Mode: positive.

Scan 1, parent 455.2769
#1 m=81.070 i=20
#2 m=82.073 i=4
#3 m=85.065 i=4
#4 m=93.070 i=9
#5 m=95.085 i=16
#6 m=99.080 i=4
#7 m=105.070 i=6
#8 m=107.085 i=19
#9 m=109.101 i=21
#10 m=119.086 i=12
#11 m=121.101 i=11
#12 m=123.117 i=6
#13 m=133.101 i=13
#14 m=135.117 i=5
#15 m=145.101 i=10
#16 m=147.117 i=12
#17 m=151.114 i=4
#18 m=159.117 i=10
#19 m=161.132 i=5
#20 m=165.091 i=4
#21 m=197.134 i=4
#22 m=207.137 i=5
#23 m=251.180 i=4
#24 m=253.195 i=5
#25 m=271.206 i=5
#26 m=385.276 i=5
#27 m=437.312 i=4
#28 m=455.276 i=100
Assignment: Candidate ion formulas, none certain: C21H44O8P+ (93% of fragment height); C28H39O5+ (96% of fragment height). The first would be C21H43O8P as [M+H]+. Assuming C21H44O8P+: fragment formulas: 271.206 C19H27O+, 207.137 C13H19O2+, 165.091 C10H13O2+, 161.132 C12H17+, 159.117 C12H15+, 147.117 C11H15+, 145.101 C11H13+, 135.117 C10H15+, 133.101 C10H13+, 123.117 C9H15+, 121.101 C9H13+, 119.086 C9H11+, 109.101 C8H13+, 107.085 C8H11+, 105.070 C8H9+, 99.080 C6H11O+, 95.085 C7H11+, 93.070 C7H9+, 85.065 C5H9O+, 81.070 C6H9+. It comes off at 283 s.

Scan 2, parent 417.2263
#1 m=81.070 i=29 [C6H9+]
#2 m=93.070 i=18 [C7H9+]
#3 m=95.085 i=23 [C7H11+]
#4 m=107.086 i=30 [C8H11+]
#5 m=109.101 i=32 [C8H13+]
#6 m=121.065 i=9 [C8H9O+]
#7 m=121.101 i=18 [C9H13+]
#8 m=123.117 i=9 [C9H15+]
#9 m=125.096 i=9 [C8H13O+]
#10 m=133.101 i=23 [C10H13+]
#11 m=135.117 i=10 [C10H15+]
#12 m=137.060 i=42 [C8H9O2+]
#13 m=145.101 i=10 [C11H13+]
#14 m=147.117 i=25 [C11H15+]
#15 m=149.096 i=35 [C10H13O+]
#16 m=157.101 i=10 [C12H13+]
#17 m=159.117 i=24 [C12H15+]
#18 m=163.111 i=9 [C11H15O+]
#19 m=173.133 i=9 [C13H17+]
#20 m=229.122 i=100 [C15H17O2+]
#21 m=230.128 i=9
#22 m=231.138 i=33 [C15H19O2+]
#23 m=245.138 i=20 [C12H21O5+]
#24 m=292.118 i=27
#25 m=335.189 i=9
#26 m=372.230 i=18 [C23H32O4+•]
#27 m=381.316 i=32
#28 m=399.327 i=28
Assignment: Ion C24H33O6+, likely [M+H]+ of C24H32O6; structure open. It comes off at 290 s.

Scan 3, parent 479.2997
#1 m=57.070 i=5 [C4H9+]
#2 m=69.070 i=6 [C5H9+]
#3 m=71.086 i=10 [C5H11+]
#4 m=81.070 i=14 [C6H9+]
#5 m=83.085 i=5 [C6H11+]
#6 m=93.070 i=6 [C7H9+]
#7 m=95.085 i=14 [C7H11+]
#8 m=105.070 i=5 [C8H9+]
#9 m=107.085 i=14 [C8H11+]
#10 m=109.101 i=16 [C8H13+]
#11 m=119.085 i=5 [C9H11+]
#12 m=121.101 i=6 [C9H13+]
#13 m=123.116 i=5 [C9H15+]
#14 m=131.086 i=5 [C10H11+]
#15 m=135.117 i=6 [C10H15+]
#16 m=147.117 i=13 [C11H15+]
#17 m=149.096 i=100 [C10H13O+]
#18 m=149.132 i=4 [C11H17+]
#19 m=159.117 i=4 [C12H15+]
#20 m=175.111 i=5 [C12H15O+]
#21 m=175.148 i=6 [C13H19+]
#22 m=189.126 i=4
#23 m=267.136 i=6
#24 m=285.148 i=5
#25 m=409.307 i=4
#26 m=443.319 i=4
Assignment: Tentative composition C27H43O7+. It comes off at 318 s.

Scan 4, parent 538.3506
#1 m=56.981 i=3
#2 m=73.029 i=5 [C3H5O2+]
#3 m=80.055 i=3
#4 m=81.070 i=6 [C6H9+]
#5 m=83.878 i=3
#6 m=89.060 i=13
#7 m=95.085 i=5 [C7H11+]
#8 m=105.070 i=5 [C8H9+]
#9 m=107.086 i=8 [C8H11+]
#10 m=109.101 i=14 [C8H13+]
#11 m=112.112 i=3 [C7H14N+]
#12 m=121.101 i=15 [C9H13+]
#13 m=123.117 i=4 [C9H15+]
#14 m=131.086 i=4 [C10H11+]
#15 m=133.086 i=15
#16 m=133.101 i=4 [C10H13+]
#17 m=147.117 i=4 [C11H15+]
#18 m=159.117 i=6 [C12H15+]
#19 m=161.132 i=4 [C12H17+]
#20 m=173.132 i=4 [C13H17+]
#21 m=177.127 i=4 [C12H17O+]
#22 m=301.177 i=3
#23 m=356.258 i=14 [C23H34NO2+]
#24 m=447.346 i=4
#25 m=520.342 i=21 [C33H46NO4+ loss of H2O]
#26 m=538.353 i=100 [C33H48NO5+ precursor]
Assignment: Tentative composition C33H48NO5+. This ion alone may not settle the call. It comes off at 282 s.

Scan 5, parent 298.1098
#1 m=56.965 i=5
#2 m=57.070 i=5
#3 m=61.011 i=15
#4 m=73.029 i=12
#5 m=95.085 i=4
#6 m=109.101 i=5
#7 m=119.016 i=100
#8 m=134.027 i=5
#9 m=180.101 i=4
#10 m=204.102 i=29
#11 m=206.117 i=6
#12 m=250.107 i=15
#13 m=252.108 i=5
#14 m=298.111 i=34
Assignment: Candidate ion formulas, none certain: C14H20NO4S+ (82% of fragment height). The first would be C14H19NO4S as [M+H]+. Assuming C14H20NO4S+: peaks explained: 250.107 C13H16NO4+, 206.117 C12H16NO2+, 204.102 C12H14NO2+, 134.027 C4H8NO2S+, 119.016 C4H7O2S+, 109.101 C8H13+, 95.085 C7H11+, 73.029 C3H5O2+, 61.011 C2H5S+, 57.070 C4H9+. Mass differences fit CH4S to 250.107. It comes off at 283 s.

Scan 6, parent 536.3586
#1 m=74.060 i=28 [C3H8NO+]
#2 m=79.956 i=5
#3 m=79.960 i=5
#4 m=81.070 i=24 [C6H9+]
#5 m=86.053 i=5
#6 m=93.070 i=7 [C7H9+]
#7 m=95.086 i=6 [C7H11+]
#8 m=102.055 i=38 [C4H8NO2+]
#9 m=107.085 i=5 [C8H11+]
#10 m=109.101 i=8 [C8H13+]
#11 m=110.964 i=6
#12 m=111.080 i=7 [C7H11O+]
#13 m=116.071 i=9 [C5H10NO2+]
#14 m=119.086 i=6 [C9H11+]
#15 m=120.065 i=100 [C4H10NO3+]
#16 m=121.101 i=11 [C9H13+]
#17 m=123.117 i=6 [C9H15+]
#18 m=135.117 i=8 [C10H15+]
#19 m=144.065 i=35 [C6H10NO3+]
#20 m=146.081 i=8 [C6H12NO3+]
#21 m=147.116 i=11 [C11H15+]
#22 m=159.117 i=7 [C12H15+]
#23 m=162.076 i=98 [C6H12NO4+]
#24 m=165.090 i=6 [C10H13O2+]
#25 m=281.709 i=6
#26 m=349.730 i=7
#27 m=357.281 i=10
Assignment: [M+H]+ of C30H49NO7; best candidate, uncertain: CC(=O)OC(C)C(NC1CCC2(C)C(C1)CC(O)C1C2CCC2(C)C(C(C)CCC(=O)O)CCC12)C(=O)O. Likely class: Steroids and steroid derivatives. It comes off at 305 s.
Candidates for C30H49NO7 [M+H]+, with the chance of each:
  CC(=O)OC(C)C(NC1CCC2(C)C(C1)CC(O)C1C2CCC2(C)C(C(C)CCC(=O)O)CCC12)C(=O)O (55%)
  not listed (45%)

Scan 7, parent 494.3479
#1 m=69.070 i=8 [C5H9+]
#2 m=73.029 i=20 [C3H5O2+]
#3 m=74.060 i=30
#4 m=81.070 i=30 [C6H9+]
#5 m=89.060 i=10
#6 m=93.070 i=8 [C7H9+]
#7 m=95.086 i=32 [C7H11+]
#8 m=102.055 i=10
#9 m=107.085 i=23 [C8H11+]
#10 m=109.101 i=28 [C8H13+]
#11 m=119.086 i=18 [C9H11+]
#12 m=120.065 i=100
#13 m=121.101 i=28 [C9H13+]
#14 m=133.101 i=20 [C10H13+]
#15 m=135.117 i=20 [C10H15+]
#16 m=145.101 i=11 [C11H13+]
#17 m=147.117 i=10 [C11H15+]
#18 m=149.096 i=22 [C10H13O+]
#19 m=149.133 i=8 [C11H17+]
#20 m=159.117 i=11 [C12H15+]
#21 m=161.133 i=9 [C12H17+]
#22 m=171.117 i=10 [C13H15+]
#23 m=199.148 i=9 [C15H19+]
#24 m=271.168 i=9
#25 m=289.180 i=28 [C18H25O3+]
#26 m=405.280 i=10 [C28H37O2+ loss of H11NO4]
#27 m=423.288 i=12 [C28H39O3+ loss of H9NO3]
#28 m=441.299 i=62 [C28H41O4+ loss of 2 H2O + NH3]
Assignment: Tentative composition C28H48NO6+. It comes off at 275 s.

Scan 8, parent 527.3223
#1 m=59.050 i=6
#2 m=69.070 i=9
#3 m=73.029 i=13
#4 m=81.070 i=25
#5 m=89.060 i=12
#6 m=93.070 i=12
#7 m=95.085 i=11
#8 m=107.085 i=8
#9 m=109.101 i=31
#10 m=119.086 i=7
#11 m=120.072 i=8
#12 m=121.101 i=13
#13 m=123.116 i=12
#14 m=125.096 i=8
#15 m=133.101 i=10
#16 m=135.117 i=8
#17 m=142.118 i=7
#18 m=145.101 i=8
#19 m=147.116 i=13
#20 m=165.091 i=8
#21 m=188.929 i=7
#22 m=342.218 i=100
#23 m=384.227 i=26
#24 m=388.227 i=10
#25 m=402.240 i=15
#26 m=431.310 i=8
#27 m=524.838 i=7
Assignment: Candidate ion formulas, none certain: C29H43N4O5+ (100% of fragment height). Fragments with one fitting formula: 165.091 C10H13O2+, 147.116 C11H15+, 145.101 C11H13+, 135.117 C10H15+, 133.101 C10H13+, 125.096 C8H13O+, 123.116 C9H15+, 121.101 C9H13+, 119.086 C9H11+, 109.101 C8H13+, 107.085 C8H11+, 95.085 C7H11+, 93.070 C7H9+, 89.060 C4H9O2+, 81.070 C6H9+, 73.029 C3H5O2+, 69.070 C5H9+, 59.050 C3H7O+. It comes off at 283 s.

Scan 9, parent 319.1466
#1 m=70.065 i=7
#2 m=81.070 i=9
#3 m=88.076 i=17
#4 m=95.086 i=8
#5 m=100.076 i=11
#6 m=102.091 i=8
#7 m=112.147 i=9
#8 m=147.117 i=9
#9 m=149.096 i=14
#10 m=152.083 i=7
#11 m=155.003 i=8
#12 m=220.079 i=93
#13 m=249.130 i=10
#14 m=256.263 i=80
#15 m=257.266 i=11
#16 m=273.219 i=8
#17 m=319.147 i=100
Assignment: Fragments with one fitting formula: 149.096 C10H13O+, 147.117 C11H15+, 100.076 C5H10NO+, 95.086 C7H11+, 88.076 C4H10NO+, 81.070 C6H9+, 70.065 C4H8N+. It comes off at 299 s.

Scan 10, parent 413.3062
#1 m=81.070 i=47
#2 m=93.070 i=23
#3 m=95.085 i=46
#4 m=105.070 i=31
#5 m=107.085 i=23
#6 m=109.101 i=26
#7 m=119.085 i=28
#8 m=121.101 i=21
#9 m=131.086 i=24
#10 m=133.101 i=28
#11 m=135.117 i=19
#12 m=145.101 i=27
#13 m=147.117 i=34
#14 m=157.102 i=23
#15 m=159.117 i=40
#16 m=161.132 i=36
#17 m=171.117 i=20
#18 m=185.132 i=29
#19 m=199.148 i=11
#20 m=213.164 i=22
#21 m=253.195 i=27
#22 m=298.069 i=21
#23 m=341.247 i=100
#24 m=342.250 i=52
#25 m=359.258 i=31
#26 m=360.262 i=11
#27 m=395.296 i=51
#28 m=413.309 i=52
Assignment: Mass differences fit H2O to 395.296. Fragments with one fitting formula: 171.117 C13H15+, 161.132 C12H17+, 159.117 C12H15+, 157.102 C12H13+, 147.117 C11H15+, 145.101 C11H13+, 135.117 C10H15+, 133.101 C10H13+, 131.086 C10H11+, 121.101 C9H13+, 119.085 C9H11+, 109.101 C8H13+, 107.085 C8H11+, 105.070 C8H9+, 95.085 C7H11+, 93.070 C7H9+, 81.070 C6H9+. It comes off at 275 s.

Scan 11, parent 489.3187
#1 m=69.070 i=15 [C5H9+]
#2 m=81.070 i=35 [C6H9+]
#3 m=85.065 i=11 [C5H9O+]
#4 m=93.070 i=15 [C7H9+]
#5 m=95.085 i=30 [C7H11+]
#6 m=97.064 i=9 [C6H9O+]
#7 m=105.069 i=14 [C8H9+]
#8 m=107.085 i=32 [C8H11+]
#9 m=109.101 i=48 [C8H13+]
#10 m=119.085 i=11 [C9H11+]
#11 m=121.101 i=35 [C9H13+]
#12 m=123.117 i=33 [C9H15+]
#13 m=125.096 i=11 [C8H13O+]
#14 m=127.111 i=14 [C8H15O+]
#15 m=133.101 i=38 [C10H13+]
#16 m=135.117 i=10 [C10H15+]
#17 m=145.101 i=14 [C11H13+]
#18 m=147.117 i=28 [C11H15+]
#19 m=149.096 i=16 [C10H13O+]
#20 m=149.133 i=16 [C11H17+]
#21 m=159.117 i=24 [C12H15+]
#22 m=161.133 i=31 [C12H17+]
#23 m=165.090 i=15 [C10H13O2+]
#24 m=173.133 i=16 [C13H17+]
#25 m=187.148 i=14 [C14H19+]
#26 m=453.303 i=11
#27 m=471.311 i=10
#28 m=489.320 i=100 [C27H46NaO6+ precursor]
Assignment: Ion C27H46NaO6+, likely [M+Na]+ of C27H46O6; structure open. It comes off at 285 s.

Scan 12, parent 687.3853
#1 m=73.029 i=16 [C3H5O2+]
#2 m=73.065 i=5 [C4H9O+]
#3 m=80.055 i=8
#4 m=87.044 i=10 [C4H7O2+]
#5 m=89.060 i=32
#6 m=133.086 i=24
#7 m=337.177 i=38 [C20H26NaO3+]
#8 m=355.188 i=100 [C20H28NaO4+]
#9 m=355.243 i=17 [C27H31+]
#10 m=356.190 i=20
Assignment: Tentative composition C40H56NaO8+. It comes off at 276 s.

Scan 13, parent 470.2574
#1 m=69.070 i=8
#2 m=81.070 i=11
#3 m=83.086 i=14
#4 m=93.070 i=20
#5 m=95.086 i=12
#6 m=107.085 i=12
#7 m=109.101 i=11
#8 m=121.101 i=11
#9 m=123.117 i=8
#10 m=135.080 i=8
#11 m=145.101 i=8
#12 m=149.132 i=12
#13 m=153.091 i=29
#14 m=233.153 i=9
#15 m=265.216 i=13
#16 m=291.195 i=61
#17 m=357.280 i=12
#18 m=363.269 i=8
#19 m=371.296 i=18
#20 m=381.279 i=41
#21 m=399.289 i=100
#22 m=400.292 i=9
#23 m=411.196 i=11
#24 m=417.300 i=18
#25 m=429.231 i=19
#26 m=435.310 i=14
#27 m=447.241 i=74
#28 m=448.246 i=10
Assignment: Fragments with one fitting formula: 153.091 C9H13O2+, 149.132 C11H17+, 145.101 C11H13+, 135.080 C9H11O+, 123.117 C9H15+, 121.101 C9H13+, 109.101 C8H13+, 107.085 C8H11+, 95.086 C7H11+, 93.070 C7H9+, 83.086 C6H11+, 81.070 C6H9+, 69.070 C5H9+. It comes off at 319 s.

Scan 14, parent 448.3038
#1 m=75.027 i=57
#2 m=81.070 i=6 [C6H9+]
#3 m=92.053 i=14
#4 m=95.086 i=9 [C7H11+]
#5 m=109.101 i=7 [C8H13+]
#6 m=119.085 i=9 [C9H11+]
#7 m=121.101 i=8 [C9H13+]
#8 m=133.065 i=8 [C9H9O+]
#9 m=133.101 i=6 [C10H13+]
#10 m=135.117 i=11 [C10H15+]
#11 m=145.101 i=11 [C11H13+]
#12 m=147.117 i=36 [C11H15+]
#13 m=149.133 i=5 [C11H17+]
#14 m=159.117 i=7 [C12H15+]
#15 m=161.132 i=8 [C12H17+]
#16 m=165.128 i=5 [C11H17O+]
#17 m=199.148 i=7 [C15H19+]
#18 m=213.164 i=8 [C16H21+]
#19 m=307.241 i=5 [C23H31+]
#20 m=325.252 i=65 [C23H33O+]
#21 m=326.256 i=7
#22 m=335.236 i=8 [C24H31O+]
#23 m=339.268 i=8 [C24H35O+]
#24 m=353.248 i=21 [C24H33O2+ loss of C2H9NO3]
#25 m=371.258 i=100 [C24H35O3+ loss of C2H7NO2]
#26 m=372.263 i=9
#27 m=389.270 i=12 [C24H37O4+ loss of C2H5NO]
#28 m=430.313 i=20
Assignment: Ion C26H42NO5+, likely [M+NH4]+ of C26H38O5; structure open. Likely class: Steroids and steroid derivatives. It comes off at 328 s.

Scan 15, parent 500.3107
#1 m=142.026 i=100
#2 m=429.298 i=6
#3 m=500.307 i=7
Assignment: Candidate ion formulas, none certain: C28H42N3O5+ (83% of fragment height). It comes off at 284 s.

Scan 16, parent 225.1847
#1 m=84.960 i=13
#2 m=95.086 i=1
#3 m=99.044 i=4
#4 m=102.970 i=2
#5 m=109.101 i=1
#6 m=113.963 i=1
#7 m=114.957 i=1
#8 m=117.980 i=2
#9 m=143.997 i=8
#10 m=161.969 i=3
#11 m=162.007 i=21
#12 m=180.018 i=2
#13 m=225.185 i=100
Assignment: Tentative composition C14H25O2+. This spectrum alone may not be enough to confirm it. It comes off at 326 s.

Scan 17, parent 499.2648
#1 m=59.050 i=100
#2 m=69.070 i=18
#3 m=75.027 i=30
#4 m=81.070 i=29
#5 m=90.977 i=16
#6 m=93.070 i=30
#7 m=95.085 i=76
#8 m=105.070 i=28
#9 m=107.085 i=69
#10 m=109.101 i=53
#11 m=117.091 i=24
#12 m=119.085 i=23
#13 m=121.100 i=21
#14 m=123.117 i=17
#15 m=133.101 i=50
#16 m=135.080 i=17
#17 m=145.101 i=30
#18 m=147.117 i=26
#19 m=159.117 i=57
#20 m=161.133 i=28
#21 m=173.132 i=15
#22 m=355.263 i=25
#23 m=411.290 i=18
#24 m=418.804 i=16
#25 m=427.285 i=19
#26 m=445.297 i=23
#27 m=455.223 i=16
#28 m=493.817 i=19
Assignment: Fragments with one fitting formula: 173.132 C13H17+, 161.133 C12H17+, 159.117 C12H15+, 147.117 C11H15+, 145.101 C11H13+, 135.080 C9H11O+, 133.101 C10H13+, 123.117 C9H15+, 121.100 C9H13+, 119.085 C9H11+, 117.091 C6H13O2+, 109.101 C8H13+, 107.085 C8H11+, 105.070 C8H9+, 95.085 C7H11+, 93.070 C7H9+, 81.070 C6H9+, 69.070 C5H9+, 59.050 C3H7O+. It comes off at 272 s.

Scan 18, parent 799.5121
#1 m=145.101 i=5 [C11H13+]
#2 m=177.966 i=6
#3 m=216.115 i=6
#4 m=305.147 i=6
#5 m=344.238 i=6
#6 m=355.263 i=100 [C24H35O2+]
#7 m=356.268 i=36
#8 m=373.274 i=86 [C24H37O3+]
#9 m=374.276 i=30
#10 m=408.311 i=13
#11 m=409.315 i=6
#12 m=411.251 i=88 [C24H36NaO4+]
#13 m=412.255 i=8
Assignment: Tentative composition C48H72NaO8+. It comes off at 329 s.

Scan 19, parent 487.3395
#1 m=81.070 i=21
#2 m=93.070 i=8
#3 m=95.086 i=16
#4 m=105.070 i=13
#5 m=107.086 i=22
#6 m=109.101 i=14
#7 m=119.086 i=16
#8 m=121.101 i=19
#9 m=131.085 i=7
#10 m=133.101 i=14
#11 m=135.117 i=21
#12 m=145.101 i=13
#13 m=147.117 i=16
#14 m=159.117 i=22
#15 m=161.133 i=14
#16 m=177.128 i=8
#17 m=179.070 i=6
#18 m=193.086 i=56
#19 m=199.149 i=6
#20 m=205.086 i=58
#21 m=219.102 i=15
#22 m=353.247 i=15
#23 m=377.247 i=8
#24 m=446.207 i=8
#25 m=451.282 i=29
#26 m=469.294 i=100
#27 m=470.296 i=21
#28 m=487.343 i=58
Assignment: Fragments with one fitting formula: 161.133 C12H17+, 159.117 C12H15+, 147.117 C11H15+, 145.101 C11H13+, 135.117 C10H15+, 133.101 C10H13+, 131.085 C10H11+, 121.101 C9H13+, 119.086 C9H11+, 109.101 C8H13+, 107.086 C8H11+, 105.070 C8H9+, 95.086 C7H11+, 93.070 C7H9+, 81.070 C6H9+. It comes off at 331 s.

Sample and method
Organism: Rattus norvegicus
Mass spectrometer: maXis
Material: feces
Method: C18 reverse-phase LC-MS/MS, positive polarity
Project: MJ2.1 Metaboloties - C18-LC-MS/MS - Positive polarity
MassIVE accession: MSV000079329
